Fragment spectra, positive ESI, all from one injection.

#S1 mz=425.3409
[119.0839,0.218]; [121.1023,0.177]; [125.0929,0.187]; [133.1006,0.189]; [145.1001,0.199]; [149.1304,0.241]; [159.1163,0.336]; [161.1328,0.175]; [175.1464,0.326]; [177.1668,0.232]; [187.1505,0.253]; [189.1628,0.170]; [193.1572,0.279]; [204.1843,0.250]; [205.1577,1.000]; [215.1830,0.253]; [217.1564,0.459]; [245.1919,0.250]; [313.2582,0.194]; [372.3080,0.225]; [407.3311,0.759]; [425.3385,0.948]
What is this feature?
Ion formula C29H45O2+; adduct and structure open. This scan alone may not settle the call. Elutes at 469 s.

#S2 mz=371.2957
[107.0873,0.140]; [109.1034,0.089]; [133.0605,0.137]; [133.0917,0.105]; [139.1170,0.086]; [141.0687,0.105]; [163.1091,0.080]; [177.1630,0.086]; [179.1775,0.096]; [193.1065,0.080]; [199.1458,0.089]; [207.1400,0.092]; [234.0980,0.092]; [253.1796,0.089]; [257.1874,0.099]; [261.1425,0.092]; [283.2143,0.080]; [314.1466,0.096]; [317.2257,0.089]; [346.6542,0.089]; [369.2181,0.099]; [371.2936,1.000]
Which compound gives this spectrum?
Ion formula probably C25H39O2+. Elutes at 469 s.

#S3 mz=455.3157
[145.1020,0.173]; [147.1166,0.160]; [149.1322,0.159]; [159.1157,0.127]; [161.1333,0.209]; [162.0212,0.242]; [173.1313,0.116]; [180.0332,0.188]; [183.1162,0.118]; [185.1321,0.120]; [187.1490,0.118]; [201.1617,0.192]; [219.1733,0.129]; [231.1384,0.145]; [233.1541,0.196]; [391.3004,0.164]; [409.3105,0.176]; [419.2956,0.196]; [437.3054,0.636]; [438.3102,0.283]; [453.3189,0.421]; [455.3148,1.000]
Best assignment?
Ion formula probably C29H43O4+. Elutes at 470 s.
Peak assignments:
145.1020: C11H13+
147.1166: C11H15+
149.1322: C11H17+
159.1157: C12H15+
161.1333: C12H17+
173.1313: C13H17+
183.1162: C14H15+
185.1321: C14H17+
187.1490: C14H19+
219.1733: C15H23O+
231.1384: C15H19O2+
233.1541: C15H21O2+
391.3004: C28H39O+
409.3105: C28H41O2+
419.2956: C29H39O2+
437.3054: C29H41O3+
455.3148: precursor

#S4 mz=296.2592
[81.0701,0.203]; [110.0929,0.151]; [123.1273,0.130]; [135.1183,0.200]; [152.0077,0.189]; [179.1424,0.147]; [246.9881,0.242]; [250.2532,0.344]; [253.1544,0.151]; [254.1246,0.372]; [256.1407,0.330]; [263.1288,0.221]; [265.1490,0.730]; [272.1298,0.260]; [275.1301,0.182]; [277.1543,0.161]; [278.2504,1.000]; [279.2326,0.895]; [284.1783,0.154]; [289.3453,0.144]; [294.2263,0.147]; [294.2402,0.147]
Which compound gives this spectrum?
Mass differences fit NH3 to 279.2326, CH2O2 to 250.2532. Low-mass fragments fit 81.0701 C6H9+. Elutes at 470 s.

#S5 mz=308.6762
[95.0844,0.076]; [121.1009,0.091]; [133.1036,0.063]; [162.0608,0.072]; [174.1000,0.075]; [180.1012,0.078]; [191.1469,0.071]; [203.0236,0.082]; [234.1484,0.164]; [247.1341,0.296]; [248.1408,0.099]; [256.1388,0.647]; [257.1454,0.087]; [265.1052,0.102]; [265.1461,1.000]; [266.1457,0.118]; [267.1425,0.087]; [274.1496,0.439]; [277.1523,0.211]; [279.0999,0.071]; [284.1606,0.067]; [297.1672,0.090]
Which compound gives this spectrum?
Unknown. Elutes at 471 s.

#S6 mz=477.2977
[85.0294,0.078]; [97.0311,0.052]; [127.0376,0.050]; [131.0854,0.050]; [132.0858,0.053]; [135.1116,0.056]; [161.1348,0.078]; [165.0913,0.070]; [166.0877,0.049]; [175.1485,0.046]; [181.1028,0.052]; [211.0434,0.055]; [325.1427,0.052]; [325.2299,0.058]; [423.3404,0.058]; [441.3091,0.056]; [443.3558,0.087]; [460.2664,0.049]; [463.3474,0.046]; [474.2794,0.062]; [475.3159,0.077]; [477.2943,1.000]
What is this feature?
Ion formula C29H42NaO4+; adduct and structure open. Another ion of the same compound would help confirm this. Elutes at 473 s.

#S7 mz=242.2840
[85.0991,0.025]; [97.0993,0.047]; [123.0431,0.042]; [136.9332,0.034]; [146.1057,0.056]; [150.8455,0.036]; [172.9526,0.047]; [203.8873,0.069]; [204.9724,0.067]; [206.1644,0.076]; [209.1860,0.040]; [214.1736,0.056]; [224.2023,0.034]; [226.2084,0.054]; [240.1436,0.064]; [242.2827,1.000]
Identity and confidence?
Ion formula probably C16H36N+. Elutes at 473 s.

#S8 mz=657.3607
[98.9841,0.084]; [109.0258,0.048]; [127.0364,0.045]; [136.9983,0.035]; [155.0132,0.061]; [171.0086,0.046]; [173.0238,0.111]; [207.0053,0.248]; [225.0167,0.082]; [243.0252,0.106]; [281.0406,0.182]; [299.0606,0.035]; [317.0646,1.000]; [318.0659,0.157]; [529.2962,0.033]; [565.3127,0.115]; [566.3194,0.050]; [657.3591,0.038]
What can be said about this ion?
Candidate ion formulas, none certain: C35H54NaO10+ (score 0.11, explains 91%). Elutes at 474 s.

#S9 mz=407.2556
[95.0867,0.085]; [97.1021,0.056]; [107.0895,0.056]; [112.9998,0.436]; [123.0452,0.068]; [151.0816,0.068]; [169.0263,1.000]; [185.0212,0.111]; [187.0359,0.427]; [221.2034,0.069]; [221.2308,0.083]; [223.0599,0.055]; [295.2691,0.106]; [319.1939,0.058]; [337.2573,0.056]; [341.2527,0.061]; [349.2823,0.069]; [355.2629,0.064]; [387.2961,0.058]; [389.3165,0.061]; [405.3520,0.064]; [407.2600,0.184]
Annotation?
Candidate ion formulas, none certain: C20H40O6P+ (score 0.49, explains 62%). Low-mass fragments fit 123.0452 C7H7O2+, 97.1021 C7H13+, 95.0867 C7H11+. Elutes at 474 s.

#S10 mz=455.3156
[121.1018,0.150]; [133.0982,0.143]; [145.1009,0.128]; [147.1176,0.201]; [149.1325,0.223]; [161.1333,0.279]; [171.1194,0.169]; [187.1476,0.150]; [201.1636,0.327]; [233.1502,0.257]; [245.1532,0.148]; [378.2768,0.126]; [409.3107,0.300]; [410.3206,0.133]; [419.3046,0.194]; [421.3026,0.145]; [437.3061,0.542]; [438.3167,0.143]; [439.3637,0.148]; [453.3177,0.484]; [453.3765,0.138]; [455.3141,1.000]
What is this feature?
Ion formula C29H43O4+; adduct and structure open. Elutes at 474 s.

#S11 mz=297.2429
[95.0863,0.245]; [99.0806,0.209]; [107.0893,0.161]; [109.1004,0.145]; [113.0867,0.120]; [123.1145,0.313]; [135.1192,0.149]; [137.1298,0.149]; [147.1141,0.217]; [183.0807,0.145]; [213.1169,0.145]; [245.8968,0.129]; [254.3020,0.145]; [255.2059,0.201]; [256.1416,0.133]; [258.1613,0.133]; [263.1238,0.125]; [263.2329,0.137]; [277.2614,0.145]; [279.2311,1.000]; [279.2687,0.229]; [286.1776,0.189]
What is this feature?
Ion formula C18H33O3+; adduct and structure open. Some main peaks are unassigned, so the spectrum may be mixed. Elutes at 475 s.

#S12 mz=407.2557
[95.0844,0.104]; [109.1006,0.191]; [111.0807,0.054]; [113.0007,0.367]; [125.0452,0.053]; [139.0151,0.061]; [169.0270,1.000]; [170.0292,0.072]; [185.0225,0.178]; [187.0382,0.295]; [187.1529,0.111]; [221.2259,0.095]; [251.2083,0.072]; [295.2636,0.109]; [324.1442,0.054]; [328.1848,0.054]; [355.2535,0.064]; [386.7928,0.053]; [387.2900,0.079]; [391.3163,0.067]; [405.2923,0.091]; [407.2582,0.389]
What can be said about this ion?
Candidate ion formulas, none certain: C20H40O6P+ (score 0.50, explains 70%). Elutes at 475 s.

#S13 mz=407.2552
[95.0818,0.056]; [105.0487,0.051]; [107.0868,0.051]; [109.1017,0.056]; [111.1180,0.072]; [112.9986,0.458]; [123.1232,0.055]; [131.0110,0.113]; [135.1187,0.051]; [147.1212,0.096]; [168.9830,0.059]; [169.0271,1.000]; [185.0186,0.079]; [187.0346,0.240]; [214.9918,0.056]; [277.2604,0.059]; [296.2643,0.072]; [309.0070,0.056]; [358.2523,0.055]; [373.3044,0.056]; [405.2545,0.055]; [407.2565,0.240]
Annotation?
Low-mass fragments fit 111.1180 C8H15+, 109.1017 C8H13+, 107.0868 C8H11+. Elutes at 476 s.

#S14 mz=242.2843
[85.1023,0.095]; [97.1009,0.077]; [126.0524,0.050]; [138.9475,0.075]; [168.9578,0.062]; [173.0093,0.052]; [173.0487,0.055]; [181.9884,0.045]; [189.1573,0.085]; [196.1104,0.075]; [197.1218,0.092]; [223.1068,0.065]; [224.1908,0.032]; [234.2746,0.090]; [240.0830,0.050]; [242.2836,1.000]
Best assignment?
Ion formula C16H36N+; adduct and structure open. Elutes at 477 s.

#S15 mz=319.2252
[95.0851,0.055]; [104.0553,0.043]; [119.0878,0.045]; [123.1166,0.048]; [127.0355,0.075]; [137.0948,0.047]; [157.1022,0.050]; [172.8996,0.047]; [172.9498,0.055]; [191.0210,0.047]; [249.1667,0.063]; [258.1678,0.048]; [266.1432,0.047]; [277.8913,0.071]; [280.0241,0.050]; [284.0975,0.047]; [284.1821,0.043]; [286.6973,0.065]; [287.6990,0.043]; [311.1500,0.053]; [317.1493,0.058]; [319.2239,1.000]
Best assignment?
Ion formula C18H32NaO3+; adduct and structure open. Another ion of the same compound would help confirm this. Elutes at 477 s.

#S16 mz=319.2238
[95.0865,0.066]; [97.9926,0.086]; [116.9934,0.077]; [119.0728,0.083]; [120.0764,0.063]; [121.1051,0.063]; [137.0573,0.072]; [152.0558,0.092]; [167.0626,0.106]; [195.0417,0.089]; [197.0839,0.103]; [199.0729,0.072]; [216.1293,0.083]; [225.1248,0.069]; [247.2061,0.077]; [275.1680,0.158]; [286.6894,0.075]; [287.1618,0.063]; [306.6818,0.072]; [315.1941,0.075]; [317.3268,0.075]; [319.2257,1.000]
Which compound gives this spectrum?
Ion formula C18H32NaO3+; adduct and structure open. Another ion of the same compound would help confirm this. Elutes at 479 s.

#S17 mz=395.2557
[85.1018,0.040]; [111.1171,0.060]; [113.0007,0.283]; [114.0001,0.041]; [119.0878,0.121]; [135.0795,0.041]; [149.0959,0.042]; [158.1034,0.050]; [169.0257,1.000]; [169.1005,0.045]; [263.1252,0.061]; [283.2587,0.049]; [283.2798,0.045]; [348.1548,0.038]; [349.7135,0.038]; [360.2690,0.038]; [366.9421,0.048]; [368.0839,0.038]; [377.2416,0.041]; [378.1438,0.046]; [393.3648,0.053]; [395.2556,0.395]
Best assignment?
Ion formula probably C19H40O6P+. Elutes at 479 s.
Peak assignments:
111.1171: C8H15+
113.0007: CH6O4P+
135.0795: C9H11O+
149.0959: C10H13O+
169.0257: C4H10O5P+
169.1005: C13H13+
395.2556: precursor

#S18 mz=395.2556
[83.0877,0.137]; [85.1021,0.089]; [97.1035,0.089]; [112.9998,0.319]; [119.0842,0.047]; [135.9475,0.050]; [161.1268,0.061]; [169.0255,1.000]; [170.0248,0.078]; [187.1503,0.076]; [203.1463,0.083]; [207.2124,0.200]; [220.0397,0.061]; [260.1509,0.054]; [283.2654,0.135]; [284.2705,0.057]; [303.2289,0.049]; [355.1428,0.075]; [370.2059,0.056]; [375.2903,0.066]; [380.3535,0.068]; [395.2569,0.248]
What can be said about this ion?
Candidate ion formulas, none certain: C19H40O6P+ (score 0.32, explains 44%). Low-mass fragments fit 85.1021 C6H13+. Elutes at 480 s.

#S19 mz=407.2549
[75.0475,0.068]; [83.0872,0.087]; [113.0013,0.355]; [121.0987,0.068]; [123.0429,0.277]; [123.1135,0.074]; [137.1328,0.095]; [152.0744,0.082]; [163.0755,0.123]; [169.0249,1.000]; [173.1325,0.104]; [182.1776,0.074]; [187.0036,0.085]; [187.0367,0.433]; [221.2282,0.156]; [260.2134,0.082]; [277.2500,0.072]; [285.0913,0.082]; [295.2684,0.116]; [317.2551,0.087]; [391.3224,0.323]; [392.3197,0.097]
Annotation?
Low-mass fragments fit 173.1325 C13H17+, 137.1328 C10H17+. Elutes at 480 s.

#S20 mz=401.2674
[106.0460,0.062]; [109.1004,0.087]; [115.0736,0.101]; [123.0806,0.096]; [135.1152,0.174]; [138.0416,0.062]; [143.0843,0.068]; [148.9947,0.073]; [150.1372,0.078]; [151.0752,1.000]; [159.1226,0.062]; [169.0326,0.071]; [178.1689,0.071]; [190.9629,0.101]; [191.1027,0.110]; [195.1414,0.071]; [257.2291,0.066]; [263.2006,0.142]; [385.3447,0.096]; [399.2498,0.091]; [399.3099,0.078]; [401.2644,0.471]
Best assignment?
Likely formula C25H36O4 ([M+H]+, ion C25H37O4+). This scan alone may not settle the call. Elutes at 480 s.
Peak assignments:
109.1004: C8H13+
123.0806: C8H11O+
143.0843: C11H11+
151.0752: C9H11O2+
263.2006: C17H27O2+
401.2644: precursor
Candidates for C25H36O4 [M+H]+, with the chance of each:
11'-carboxy-gamma-tocotrienol, CC(=CCCC1(C)CCc2cc(O)c(C)c(C)c2O1)CCC=C(C)CCC(=O)O 34%
none of these 66%

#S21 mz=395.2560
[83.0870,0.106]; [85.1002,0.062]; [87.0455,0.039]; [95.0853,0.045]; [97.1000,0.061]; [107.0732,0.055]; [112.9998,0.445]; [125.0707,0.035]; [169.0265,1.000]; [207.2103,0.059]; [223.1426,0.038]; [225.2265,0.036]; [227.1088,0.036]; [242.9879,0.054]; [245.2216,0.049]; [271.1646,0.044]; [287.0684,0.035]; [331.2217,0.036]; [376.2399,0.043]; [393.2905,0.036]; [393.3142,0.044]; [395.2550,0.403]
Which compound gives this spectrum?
Low-mass fragments fit 97.1000 C7H13+, 85.1002 C6H13+. Elutes at 481 s.

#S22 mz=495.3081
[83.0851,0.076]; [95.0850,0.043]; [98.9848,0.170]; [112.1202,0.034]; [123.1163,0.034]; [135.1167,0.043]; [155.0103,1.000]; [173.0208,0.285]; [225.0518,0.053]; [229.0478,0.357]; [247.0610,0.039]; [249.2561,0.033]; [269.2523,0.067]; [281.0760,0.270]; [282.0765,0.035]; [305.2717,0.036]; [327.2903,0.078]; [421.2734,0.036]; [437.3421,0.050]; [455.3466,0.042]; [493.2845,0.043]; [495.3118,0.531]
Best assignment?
Likely the lipid LPG O-18:2 (C24H47O8P, [M+H]+). Elutes at 482 s.
Peak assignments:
83.0851: C6H11+
95.0850: C7H11+
98.9848: H4O4P+
135.1167: C10H15+
155.0103: C3H8O5P+
173.0208: C3H10O6P+
225.0518: C7H14O6P+
327.2903: C20H39O3+
495.3118: precursor

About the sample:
Source: Mus musculus
Instrument: Bruker impact HD (Q-TOF)
Material: cecum
Time: embryonic day 17.5
Study: Maternal and fetal metabolites during MIA (mouse) Streptomycin/control E17.5
Keywords: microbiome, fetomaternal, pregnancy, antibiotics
